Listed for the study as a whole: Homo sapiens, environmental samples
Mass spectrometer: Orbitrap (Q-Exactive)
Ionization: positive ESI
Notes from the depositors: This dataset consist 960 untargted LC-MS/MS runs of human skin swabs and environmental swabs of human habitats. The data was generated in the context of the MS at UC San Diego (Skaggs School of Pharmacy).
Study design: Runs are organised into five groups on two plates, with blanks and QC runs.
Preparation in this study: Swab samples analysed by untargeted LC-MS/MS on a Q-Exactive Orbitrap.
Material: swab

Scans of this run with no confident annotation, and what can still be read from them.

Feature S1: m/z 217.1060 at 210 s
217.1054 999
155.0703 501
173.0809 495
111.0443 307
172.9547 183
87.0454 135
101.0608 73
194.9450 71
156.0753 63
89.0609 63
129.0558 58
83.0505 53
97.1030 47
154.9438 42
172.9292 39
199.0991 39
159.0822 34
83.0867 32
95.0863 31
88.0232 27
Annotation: Ion formula probably C9H14N4NaO+. A better scan would help confirm this.

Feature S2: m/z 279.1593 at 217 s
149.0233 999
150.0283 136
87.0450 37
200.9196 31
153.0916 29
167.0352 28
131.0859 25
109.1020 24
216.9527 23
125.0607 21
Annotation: C16H23O4+; most likely C16H22O4 as [M+H]+. No structure assigned. Likely class: Benzene and substituted derivatives. Confidence 0.89.
Peak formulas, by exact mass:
  m/z 149.0233 C8H5O3+
Structure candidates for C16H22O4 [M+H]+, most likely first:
  Dibutyl phthalate, CCCCOC(=O)c1ccccc1C(=O)OCCCC (19%)
  Diisobutyl phthalate, CC(C)COC(=O)c1ccccc1C(=O)OCC(C)C (8%)
  Octyl hydrogen phthalate, CCCCCCCCOC(=O)c1ccccc1C(=O)O (7%)
  none of these (66%)

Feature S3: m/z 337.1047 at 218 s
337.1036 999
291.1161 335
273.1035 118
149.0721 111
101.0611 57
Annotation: Ion formula probably C16H13N6O3+. A better scan would help confirm this.

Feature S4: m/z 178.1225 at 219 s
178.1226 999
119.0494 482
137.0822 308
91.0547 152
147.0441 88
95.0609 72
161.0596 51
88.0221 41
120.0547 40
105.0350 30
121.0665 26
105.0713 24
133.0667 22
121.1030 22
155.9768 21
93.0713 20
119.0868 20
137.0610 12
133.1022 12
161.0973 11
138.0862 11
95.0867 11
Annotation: Composition C11H16NO+; not identified further. A better scan would help confirm this. Confidence 0.98.
Peak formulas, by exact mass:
  m/z 91.0547 C7H7+ (C4H9NO lost)
  m/z 119.0494 C8H7O+ (C3H9N lost)
  m/z 119.0868 C9H11+ (C2H5NO lost)
  m/z 178.1226 C11H16NO+ (precursor)

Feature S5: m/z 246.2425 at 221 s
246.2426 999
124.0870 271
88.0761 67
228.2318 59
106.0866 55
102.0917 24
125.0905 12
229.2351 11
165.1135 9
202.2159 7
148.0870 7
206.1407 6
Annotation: Composition C14H32NO2+; not identified further.

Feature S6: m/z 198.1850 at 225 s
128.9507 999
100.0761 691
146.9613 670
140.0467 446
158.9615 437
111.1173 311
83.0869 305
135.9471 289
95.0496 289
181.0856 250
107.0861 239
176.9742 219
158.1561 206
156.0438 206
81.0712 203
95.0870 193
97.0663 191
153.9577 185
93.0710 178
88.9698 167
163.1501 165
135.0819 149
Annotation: Composition C12H24NO+; not identified further. A better scan would help confirm this. Much of the strong signal is not assigned to this ion.

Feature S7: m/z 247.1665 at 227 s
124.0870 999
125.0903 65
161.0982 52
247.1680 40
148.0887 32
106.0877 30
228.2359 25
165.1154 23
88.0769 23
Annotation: Composition C12H19N6+; not identified further. A better scan would help confirm this. Confidence 0.95.
Peak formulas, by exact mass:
  m/z 124.0870 C6H10N3+
  m/z 247.1680 C12H19N6+ (precursor)

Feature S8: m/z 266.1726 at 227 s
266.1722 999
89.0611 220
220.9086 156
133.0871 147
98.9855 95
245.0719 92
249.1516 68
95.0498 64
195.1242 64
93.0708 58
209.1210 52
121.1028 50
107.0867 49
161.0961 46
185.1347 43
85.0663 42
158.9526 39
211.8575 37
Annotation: Ion formula probably C13H25NNaO3+. This ion alone may not settle the call.

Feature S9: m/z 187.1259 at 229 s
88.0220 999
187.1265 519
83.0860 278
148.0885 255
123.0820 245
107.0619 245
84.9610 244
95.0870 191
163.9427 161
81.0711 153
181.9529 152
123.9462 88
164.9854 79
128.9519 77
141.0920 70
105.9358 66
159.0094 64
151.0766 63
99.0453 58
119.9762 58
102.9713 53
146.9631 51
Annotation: Ion formula probably C9H19N2S+. The call may need more than this one scan.

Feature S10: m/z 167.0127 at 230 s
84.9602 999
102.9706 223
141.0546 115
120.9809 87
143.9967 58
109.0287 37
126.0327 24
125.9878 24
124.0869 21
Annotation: Reads as inorganic or metal-containing ion. Confidence 0.80.

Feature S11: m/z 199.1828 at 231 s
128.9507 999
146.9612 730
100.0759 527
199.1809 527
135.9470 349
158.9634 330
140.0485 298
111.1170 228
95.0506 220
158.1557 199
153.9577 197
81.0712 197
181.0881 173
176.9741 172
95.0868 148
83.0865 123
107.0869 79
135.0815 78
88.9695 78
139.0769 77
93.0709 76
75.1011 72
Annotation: Unassigned.

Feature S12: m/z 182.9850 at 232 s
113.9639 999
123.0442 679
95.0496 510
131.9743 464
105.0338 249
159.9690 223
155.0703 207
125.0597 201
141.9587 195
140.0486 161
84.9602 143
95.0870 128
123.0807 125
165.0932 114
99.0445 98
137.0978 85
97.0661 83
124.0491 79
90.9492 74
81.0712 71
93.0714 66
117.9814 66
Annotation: Reads as iron adduct ion (FeC5H7N2O2+). A better scan would help confirm this. Confidence 0.92.

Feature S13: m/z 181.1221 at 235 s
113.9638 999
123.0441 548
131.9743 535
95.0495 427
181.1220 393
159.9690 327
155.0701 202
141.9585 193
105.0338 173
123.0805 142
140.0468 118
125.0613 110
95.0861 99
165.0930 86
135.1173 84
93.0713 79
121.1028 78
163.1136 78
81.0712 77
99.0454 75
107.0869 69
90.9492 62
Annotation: Ion formula probably C11H17O2+. Much of the strong signal is not assigned to this ion.

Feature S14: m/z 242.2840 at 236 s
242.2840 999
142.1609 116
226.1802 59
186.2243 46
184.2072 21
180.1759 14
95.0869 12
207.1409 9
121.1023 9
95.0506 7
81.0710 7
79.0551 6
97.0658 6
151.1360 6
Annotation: Composition C16H36N+; not identified further. A better scan would help confirm this.

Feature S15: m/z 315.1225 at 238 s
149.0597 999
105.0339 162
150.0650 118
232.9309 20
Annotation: Tentative formulas, best first: C18H19O5+, score 0.90. The first would be C18H18O5 as [M+H]+. Under C18H19O5+: fragment formulas: 149.0597 C9H9O2+, 105.0339 C7H5O+.

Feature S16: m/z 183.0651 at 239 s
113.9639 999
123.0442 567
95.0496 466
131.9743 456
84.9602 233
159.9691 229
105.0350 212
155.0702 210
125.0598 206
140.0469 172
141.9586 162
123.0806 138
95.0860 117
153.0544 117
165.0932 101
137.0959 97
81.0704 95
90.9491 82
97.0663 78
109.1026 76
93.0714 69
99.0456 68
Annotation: C9H11O4+; most likely C9H10O4 as [M+H]+. No structure assigned. Much of the strong signal is not assigned to this ion.

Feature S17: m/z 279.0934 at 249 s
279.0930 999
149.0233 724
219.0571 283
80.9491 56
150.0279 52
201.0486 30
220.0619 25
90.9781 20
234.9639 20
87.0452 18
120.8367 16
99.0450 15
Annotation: Composition C18H16OP+; not identified further. A better scan would help confirm this. Much of the strong signal is not assigned to this ion.

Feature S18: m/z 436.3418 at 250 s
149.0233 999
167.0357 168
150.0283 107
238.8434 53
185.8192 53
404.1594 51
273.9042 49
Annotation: Composition C26H46NO4+; not identified further. Likely class: Benzene and substituted derivatives. A better scan would help confirm this. Confidence 0.92.
Peak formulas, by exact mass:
  m/z 149.0233 C8H5O3+
Structure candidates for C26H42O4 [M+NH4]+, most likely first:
  Dinonyl phthalate, CCCCCCCCCOC(=O)c1ccccc1C(=O)OCCCCCCCCC (24%)
  2-octadecoxycarbonylbenzoic acid, CCCCCCCCCCCCCCCCCCOC(=O)c1ccccc1C(=O)O (7%)
  Octyl decyl phthalate, CCCCCCCCCCOC(=O)c1ccccc1C(=O)OCCCCCCCC (4%)
  bis(2-ethylheptyl) benzene-1,2-dicarboxylate, CCCCCC(CC)COC(=O)c1ccccc1C(=O)OCC(CC)CCCCC (3%)
  2-(11-methylheptadecoxycarbonyl)benzoic acid, CCCCCCC(C)CCCCCCCCCCOC(=O)c1ccccc1C(=O)O (3%)
  none of these (59%)

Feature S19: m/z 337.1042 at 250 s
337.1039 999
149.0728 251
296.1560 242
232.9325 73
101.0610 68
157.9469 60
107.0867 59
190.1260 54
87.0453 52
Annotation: Composition C18H18NaO5+; not identified further. This ion alone may not settle the call.

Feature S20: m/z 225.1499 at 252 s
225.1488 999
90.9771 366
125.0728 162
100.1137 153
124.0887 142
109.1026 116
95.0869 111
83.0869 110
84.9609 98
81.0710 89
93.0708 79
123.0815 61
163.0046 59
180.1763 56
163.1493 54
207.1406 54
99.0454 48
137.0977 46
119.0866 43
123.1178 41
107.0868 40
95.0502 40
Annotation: Losses from the precursor: H2O to 207.1406.

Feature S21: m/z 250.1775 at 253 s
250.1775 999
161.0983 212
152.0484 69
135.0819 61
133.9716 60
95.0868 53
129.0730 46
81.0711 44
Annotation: Composition C13H25NNaO2+; not identified further. This ion alone may not settle the call.

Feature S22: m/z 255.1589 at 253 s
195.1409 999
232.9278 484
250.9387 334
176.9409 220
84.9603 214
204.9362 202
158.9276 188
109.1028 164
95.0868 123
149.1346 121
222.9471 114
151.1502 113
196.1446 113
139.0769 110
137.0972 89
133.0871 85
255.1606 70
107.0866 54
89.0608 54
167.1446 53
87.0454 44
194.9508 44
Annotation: Composition C14H23O4+; not identified further. A better scan would help confirm this. Much of the strong signal is not assigned to this ion.
